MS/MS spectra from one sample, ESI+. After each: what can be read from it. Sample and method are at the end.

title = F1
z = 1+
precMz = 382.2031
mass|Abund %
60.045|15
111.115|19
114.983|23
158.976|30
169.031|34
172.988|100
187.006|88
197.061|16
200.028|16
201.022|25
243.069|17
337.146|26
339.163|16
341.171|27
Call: Neutral losses: C2H7N to 337.146. By mass alone: 111.115 C8H15+, 60.045 C2H6NO+.

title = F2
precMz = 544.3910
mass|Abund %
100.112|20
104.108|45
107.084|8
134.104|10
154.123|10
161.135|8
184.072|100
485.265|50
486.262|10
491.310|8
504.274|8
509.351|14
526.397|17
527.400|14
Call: Neutral losses: H2O + NH3 to 509.351. By mass alone: 154.123 C9H16NO+, 104.108 C5H14NO+, 100.112 C6H14N+. Commonly read as 104.108 (choline), though other structures fit.

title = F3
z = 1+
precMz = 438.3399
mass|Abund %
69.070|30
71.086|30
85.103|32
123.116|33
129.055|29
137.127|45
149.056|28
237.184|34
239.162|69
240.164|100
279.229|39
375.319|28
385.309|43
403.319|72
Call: By mass alone: 129.055 C6H9O3+, 123.116 C9H15+, 71.086 C5H11+, 69.070 C5H9+.

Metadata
Organism: Homo sapiens
Mass spectrometer: 6545 Q-TOF LC/MS
Data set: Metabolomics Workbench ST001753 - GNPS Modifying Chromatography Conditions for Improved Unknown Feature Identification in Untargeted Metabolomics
Keywords: GNPS
Accession: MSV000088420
